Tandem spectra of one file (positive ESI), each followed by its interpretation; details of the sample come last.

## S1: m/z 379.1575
57.0341 1 C3H5O+
59.0611 2
61.0292 1 C2H5O2+
69.0342 2 C4H5O+
70.0657 1
72.0817 1
73.0291 2 C3H5O2+
74.0607 1
81.0341 1 C5H5O+
85.0290 5 C4H5O2+
95.0496 1 C6H7O+
97.0288 2 C5H5O2+
98.9757 1
109.0289 1 C6H5O2+
116.9861 1
117.0336 1 C8H5O+
127.0391 1 C6H7O3+
137.0596 4 C8H9O2+
138.0634 2
145.0284 1 C9H5O2+
145.0492 1 C6H9O4+
177.0547 2 C10H9O3+
183.0651 1 C9H11O4+
217.1048 8 C8H18NaO5+
234.9900 2
237.0284 1
319.0482 1
379.1574 100 C14H28NaO10+ precursor
Annotation: Tentative composition C14H28NaO10+. Collision energy 27.5.

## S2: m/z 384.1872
57.0344 7 C3H5O+
61.0292 6 C2H5O2+
69.0342 14 C4H5O+
69.0707 5 C5H9+
73.0292 12 C3H5O2+
85.0290 29 C4H5O2+
97.0289 12 C5H5O2+
115.0393 5 C5H7O3+
127.0391 8 C6H7O3+
136.0618 33 C5H6N5+
145.0495 7 C6H9O4+
148.0615 16
176.0343 11 C9H6NO3+
194.0448 46 C9H8NO4+
204.1232 6 C9H18NO4+
222.0397 86 C10H8NO5+
222.1344 100
384.1872 45 C16H26N5O6+ precursor
Annotation: Tentative composition C16H26N5O6+. Collision energy 27.5.
Candidates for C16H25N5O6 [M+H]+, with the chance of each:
0.23 Dihydrozeatin O-Glucoside, CC(CCNc1ncnc2[nH]cnc12)COC1OC(CO)C(O)C(O)C1O
0.18 Dihydrozeatin-9-glucoside, CC(CO)CCNc1ncnc2c1ncn2C1OC(CO)C(O)C(O)C1O
0.12 dihydrozeatin-7-N-glucose, CC(CO)CCNc1ncnc2ncn(C3OC(CO)C(O)C(O)C3O)c12
0.47 other

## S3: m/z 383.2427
55.0549 6 C4H7+
67.0550 15 C5H7+
69.0706 7 C5H9+
79.0549 7 C6H7+
81.0705 31 C6H9+
93.0703 6 C7H9+
95.0861 8 C7H11+
107.0860 8 C8H11+
109.0653 13 C7H9O+
109.1018 9 C8H13+
111.0444 19 C6H7O2+
119.0857 9 C9H11+
121.1014 8 C9H13+
125.0598 6 C7H9O2+
133.1015 8 C10H13+
135.1168 6 C10H15+
137.0597 100 C8H9O2+
147.1167 6 C11H15+
149.0959 5 C10H13O+
161.0960 6 C11H13O+
175.1118 7 C12H15O+
203.1795 8 C15H23+
231.1748 7 C16H23O+
249.1857 10 C16H25O2+
277.1799 69 C17H25O3+
295.1902 33 C17H27O4+
351.2164 6 C20H31O5+
383.2440 27 C21H35O6+ precursor
Annotation: C21H35O6+; most likely C21H34O6 as [M+H]+. No structure assigned. Collision energy 27.5.

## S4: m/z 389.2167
69.0343 10 C4H5O+
71.0499 25 C4H7O+
81.0706 12 C6H9+
83.0500 12 C5H7O+
85.0290 24 C4H5O2+
85.0654 10 C5H9O+
93.0704 12 C7H9+
95.0497 11 C6H7O+
95.0860 10 C7H11+
99.0445 79 C5H7O2+
105.0705 11 C8H9+
107.0859 21 C8H11+
109.1016 9 C8H13+
121.1014 12 C9H13+
123.0811 12 C8H11O+
123.1172 10 C9H15+
125.0961 9 C8H13O+
133.1012 18 C10H13+
147.1168 10 C11H15+
151.1117 8 C10H15O+
169.1225 10 C10H17O2+
173.1320 8 C13H17+
183.1381 21 C11H19O2+
191.0818 20
191.1433 9 C13H19O+
209.1542 19 C13H21O2+
227.1641 100 C13H23O3+
345.1522 36
Annotation: C19H33O8+; most likely C19H32O8 as [M+H]+. No structure assigned. Collision energy 27.5.

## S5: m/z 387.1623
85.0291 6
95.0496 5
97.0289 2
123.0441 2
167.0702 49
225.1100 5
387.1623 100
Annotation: Losses from the precursor: C6H10O5 to 225.1100. Small ions: 95.0496 C6H7O+, 85.0291 C4H5O2+. Candidate ion formulas, none certain: C16H28NaO9+ 0.38. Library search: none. Collision energy 27.5.

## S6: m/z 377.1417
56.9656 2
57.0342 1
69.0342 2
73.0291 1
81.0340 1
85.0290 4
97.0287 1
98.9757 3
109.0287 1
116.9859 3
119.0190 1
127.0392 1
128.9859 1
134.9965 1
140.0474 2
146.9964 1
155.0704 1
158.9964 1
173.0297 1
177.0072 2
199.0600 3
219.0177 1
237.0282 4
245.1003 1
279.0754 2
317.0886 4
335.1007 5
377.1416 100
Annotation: Losses from the precursor: C5H8O4 to 245.1003. Small ions: 155.0704 C8H11O3+, 127.0392 C6H7O3+, 109.0287 C6H5O2+, 97.0287 C5H5O2+, 85.0290 C4H5O2+, 81.0340 C5H5O+, 73.0291 C3H5O2+, 69.0342 C4H5O+. Formula: undetermined. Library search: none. Collision energy 27.5.

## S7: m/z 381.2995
55.0551 16 C4H7+
67.0550 87 C5H7+
69.0707 16 C5H9+
79.0549 29 C6H7+
81.0705 100 C6H9+
83.0863 10 C6H11+
91.0547 14 C7H7+
93.0704 46 C7H9+
95.0860 83 C7H11+
105.0703 17 C8H9+
107.0858 29 C8H11+
109.1015 42 C8H13+
119.0857 11 C9H11+
121.1013 29 C9H13+
123.1170 19 C9H15+
131.0857 17 C10H11+
133.1012 12 C10H13+
135.1168 23 C10H15+
137.1325 9 C10H17+
145.1008 11 C11H13+
149.1325 15 C11H17+
159.1168 10 C12H15+
163.1478 7 C12H19+
173.1329 11 C13H17+
271.2416 12 C20H31+
289.2525 82 C20H33O+
363.2886 16 C23H39O3+
381.3019 25 C23H41O4+ precursor
Annotation: C23H41O4+; most likely C23H40O4 as [M+H]+. No structure assigned. Class: Glycerolipids. Collision energy 27.5.

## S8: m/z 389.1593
55.0187 36 C3H3O+
65.0394 11 C5H5+
85.0290 8 C4H5O2+
103.0546 15 C8H7+
107.0493 8 C7H7O+
129.0699 9 C10H9+
131.0492 18 C9H7O+
137.0597 33 C8H9O2+
149.0601 12 C9H9O2+
163.0757 9 C10H11O2+
167.0704 25 C9H11O3+
171.0653 9 C8H11O4+
175.0754 26 C11H11O2+
177.0547 34 C10H9O3+
181.0495 100 C9H9O4+
189.0905 11 C12H13O2+
191.0824 13
209.0808 60 C11H13O4+
217.0858 8 C13H13O3+
219.1015 19 C13H15O3+
277.0855 9 C18H13O3+
307.1277 10
327.1232 8 C19H19O5+
339.1227 13 C20H19O5+
341.1383 8 C20H21O5+
359.1486 15 C20H23O6+
371.1484 15 C21H23O6+
389.1622 86 C21H25O7+ precursor
Annotation: C21H25O7+; most likely C21H24O7 as [M+H]+. No structure assigned. Class: Furanoid lignans. Collision energy 27.5.
Candidates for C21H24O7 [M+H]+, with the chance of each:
0.12 Medioresil, COc1cc(C2OCC3C(c4cc(OC)c(O)c(OC)c4)OCC23)ccc1O
0.11 COc1cc(CC2COCC2C(=O)c2cc(OC)c(O)c(OC)c2)ccc1O (in silico)
0.77 other

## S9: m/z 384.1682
55.0550 46 C4H7+
83.0861 100 C6H11+
85.0290 17 C4H5O2+
97.0289 6 C5H5O2+
101.0965 18 C6H13O+
105.0008 8 C3H5O2S+
205.0892 68 C9H17O3S+
222.1157 87 C9H20NO3S+
222.1468 5
384.1699 7 C15H30NO8S+ precursor
Annotation: C15H30NO8S+; most likely C15H29NO8S as [M+H]+. No structure assigned. Collision energy 27.5.
Candidates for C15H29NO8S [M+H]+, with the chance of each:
0.18 NC(CSCCCCCCOC1OC(CO)C(O)C(O)C1O)C(=O)O (in silico)
0.82 other

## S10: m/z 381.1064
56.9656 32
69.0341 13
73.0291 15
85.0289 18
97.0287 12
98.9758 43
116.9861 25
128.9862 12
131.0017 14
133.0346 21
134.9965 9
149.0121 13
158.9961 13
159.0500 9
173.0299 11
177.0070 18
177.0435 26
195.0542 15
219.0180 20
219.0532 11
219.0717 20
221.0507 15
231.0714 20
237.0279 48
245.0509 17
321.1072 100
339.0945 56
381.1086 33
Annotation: Losses from the precursor: C6H10O5 to 219.0532. Small ions: 97.0287 C5H5O2+, 85.0289 C4H5O2+, 73.0291 C3H5O2+, 69.0341 C4H5O+. Formula: undetermined. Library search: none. Collision energy 27.5.

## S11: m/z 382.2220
69.0343 3 C4H5O+
73.0291 2 C3H5O2+
85.0290 3 C4H5O2+
87.0447 4 C4H7O2+
99.0446 2 C5H7O2+
118.0653 2 C8H8N+
176.1434 16 C12H18N+
220.1695 49 C14H22NO+
382.2223 100 C20H32NO6+ precursor
Annotation: Tentative composition C20H32NO6+. Collision energy 27.5.

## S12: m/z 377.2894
55.0551 10 C4H7+
57.0707 13 C4H9+
67.0550 25 C5H7+
69.0706 16 C5H9+
79.0549 9 C6H7+
81.0705 46 C6H9+
83.0860 9 C6H11+
85.0654 100 C5H9O+
91.0547 5 C7H7+
93.0704 19 C7H9+
95.0860 41 C7H11+
105.0702 8 C8H9+
107.0859 17 C8H11+
109.1014 24 C8H13+
119.0856 9 C9H11+
121.1014 21 C9H13+
123.1170 15 C9H15+
133.1012 7 C10H13+
135.1170 11 C10H15+
137.0597 8 C8H9O2+
137.1325 8 C10H17+
149.1324 8 C11H17+
167.0704 5 C9H11O3+
181.1227 5 C11H17O2+
279.2685 8 C19H35O+
287.2373 7 C20H31O+
305.2470 26 C20H33O2+
323.2575 13 C20H35O3+
Annotation: C20H41O6+; most likely C20H40O6 as [M+H]+. No structure assigned. Collision energy 27.5.

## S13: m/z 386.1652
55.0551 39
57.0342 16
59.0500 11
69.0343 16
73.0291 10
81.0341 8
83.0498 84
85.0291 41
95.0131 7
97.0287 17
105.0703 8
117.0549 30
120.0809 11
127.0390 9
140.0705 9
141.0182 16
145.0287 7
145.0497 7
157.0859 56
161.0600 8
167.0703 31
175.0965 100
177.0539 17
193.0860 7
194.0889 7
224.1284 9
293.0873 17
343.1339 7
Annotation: Candidate ion formulas, none certain: C14H28NO11+ 0.75. The first would be C14H24O11 as [M+NH4]+. Assuming C14H28NO11+: peaks explained: 293.0873 C11H17O9+, 224.1284 C12H18NO3+, 193.0860 C11H13O3+, 177.0539 C10H9O3+, 175.0965 C8H15O4+, 167.0703 C9H11O3+, 161.0600 C10H9O2+, 157.0859 C8H13O3+, 145.0497 C6H9O4+, 145.0287 C9H5O2+, 141.0182 C6H5O4+, 127.0390 C6H7O3+, 117.0549 C5H9O3+, 105.0703 C8H9+, 97.0287 C5H5O2+, 95.0131 C5H3O2+, 85.0291 C4H5O2+, 83.0498 C5H7O+, 81.0341 C5H5O+, 73.0291 C3H5O2+, 69.0343 C4H5O+, 59.0500 C3H7O+, 57.0342 C3H5O+, 55.0551 C4H7+. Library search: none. Collision energy 27.5.

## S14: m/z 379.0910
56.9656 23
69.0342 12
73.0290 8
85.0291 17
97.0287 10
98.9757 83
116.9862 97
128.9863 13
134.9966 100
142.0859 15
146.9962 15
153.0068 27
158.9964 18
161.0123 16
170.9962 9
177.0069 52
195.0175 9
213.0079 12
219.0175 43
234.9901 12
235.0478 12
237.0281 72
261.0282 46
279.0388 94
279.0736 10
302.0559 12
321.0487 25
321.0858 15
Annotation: Likely calcium adduct ion: CaC13H23O10+. Collision energy 27.5.

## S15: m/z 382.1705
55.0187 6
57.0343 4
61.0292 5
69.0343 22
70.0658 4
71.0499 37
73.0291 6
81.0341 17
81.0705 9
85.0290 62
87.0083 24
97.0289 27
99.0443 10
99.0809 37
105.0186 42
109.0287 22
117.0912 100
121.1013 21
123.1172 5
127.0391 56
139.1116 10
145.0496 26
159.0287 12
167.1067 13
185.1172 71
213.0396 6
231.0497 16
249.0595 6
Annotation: Candidate ion formulas, none certain: C15H28NO10+ 0.85. The first would be C15H24O10 as [M+NH4]+. Assuming C15H28NO10+: fragments: 185.1172 C10H17O3+, 167.1067 C10H15O2+, 159.0287 C6H7O5+, 145.0496 C6H9O4+, 139.1116 C9H15O+, 127.0391 C6H7O3+, 123.1172 C9H15+, 121.1013 C9H13+, 117.0912 C6H13O2+, 109.0287 C6H5O2+, 105.0186 C3H5O4+, 99.0809 C6H11O+, 99.0443 C5H7O2+, 97.0289 C5H5O2+, 87.0083 C3H3O3+, 85.0290 C4H5O2+, 81.0705 C6H9+, 81.0341 C5H5O+, 73.0291 C3H5O2+, 71.0499 C4H7O+, 69.0343 C4H5O+, 61.0292 C2H5O2+, 57.0343 C3H5O+, 55.0187 C3H3O+. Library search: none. Collision energy 27.5.

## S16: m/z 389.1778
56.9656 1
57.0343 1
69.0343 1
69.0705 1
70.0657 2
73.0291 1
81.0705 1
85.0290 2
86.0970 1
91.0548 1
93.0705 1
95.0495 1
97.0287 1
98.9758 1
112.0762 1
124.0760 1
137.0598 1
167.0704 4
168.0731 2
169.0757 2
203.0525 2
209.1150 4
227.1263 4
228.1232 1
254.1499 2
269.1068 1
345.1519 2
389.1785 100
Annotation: Losses from the precursor: C6H10O5 to 227.1263, C6H12O6 to 209.1150. Small ions: 124.0760 C7H10NO+, 112.0762 C6H10NO+, 97.0287 C5H5O2+, 95.0495 C6H7O+, 93.0705 C7H9+, 91.0548 C7H7+, 86.0970 C5H12N+, 85.0290 C4H5O2+, 81.0705 C6H9+, 73.0291 C3H5O2+, 70.0657 C4H8N+, 69.0705 C5H9+. Formula: undetermined. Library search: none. Collision energy 27.5.

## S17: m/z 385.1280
69.0707 5 C5H9+
81.0705 8 C6H9+
93.0704 8 C7H9+
95.0860 18 C7H11+
105.0700 4 C8H9+
107.0859 9 C8H11+
109.1015 8 C8H13+
119.0859 6 C9H11+
121.1014 13 C9H13+
123.1171 4 C9H15+
133.1015 6 C10H13+
135.1169 9 C10H15+
141.0181 5 C6H5O4+
145.1009 5 C11H13+
147.1168 5 C11H15+
150.0309 5
159.1170 4 C12H15+
165.0182 23 C8H5O4+
183.0287 32 C8H7O5+
191.1795 13
229.1944 4
231.2113 6
257.2260 7
296.0303 6
311.0557 7 C17H11O6+
314.0420 33 C16H10O7+•
329.0654 100 C17H13O7+
385.1285 11 C21H21O7+ precursor
Annotation: [M+H]+ of C21H20O7; a weak lead is COc1cc(-c2coc3cc(O)c(CC=C(C)C)c(O)c3c2=O)c(O)cc1O or something close to it. Collision energy 27.5.

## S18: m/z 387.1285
69.0342 10 C4H5O+
81.0707 10 C6H9+
83.0497 25 C5H7O+
85.0290 25 C4H5O2+
109.0654 9 C7H9O+
121.1014 15 C9H13+
125.0599 15 C7H9O2+
131.0492 8 C9H7O+
149.0600 10 C9H9O2+
151.0386 14 C8H7O3+
151.0755 13 C9H11O2+
165.1276 12 C11H17O+
167.0704 35 C9H11O3+
177.0546 35 C10H9O3+
191.0702 28 C11H11O3+
203.0708 13 C12H11O3+
207.1375 26 C13H19O2+
215.0703 8
219.0651 29 C12H11O4+
221.0444 13 C11H9O5+
225.1482 38 C13H21O3+
231.0656 14
243.0653 9 C14H11O4+
255.1131 42
273.0749 9
291.0875 9 C15H15O6+
337.0916 100 C16H17O8+
387.1232 10
Annotation: Tentative composition C17H23O10+. Collision energy 27.5.

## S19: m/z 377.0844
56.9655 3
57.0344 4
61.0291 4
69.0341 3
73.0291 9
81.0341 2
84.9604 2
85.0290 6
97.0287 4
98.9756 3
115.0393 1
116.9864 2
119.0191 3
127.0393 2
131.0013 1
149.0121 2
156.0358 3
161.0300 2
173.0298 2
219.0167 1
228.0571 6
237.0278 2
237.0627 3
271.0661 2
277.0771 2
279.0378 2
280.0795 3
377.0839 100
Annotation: Small ions: 127.0393 C6H7O3+, 115.0393 C5H7O3+, 97.0287 C5H5O2+, 85.0290 C4H5O2+, 81.0341 C5H5O+, 73.0291 C3H5O2+, 69.0341 C4H5O+, 61.0291 C2H5O2+. Formula: undetermined. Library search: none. Collision energy 27.5.

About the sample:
Organism listed for the study: Lespedeza thunbergii subsp. Formosa
MS platform: Q Exactive
Study: Reference metabolome of Lespedeza thunbergii subsp. Formosa, several tissues, redundant spectra removed
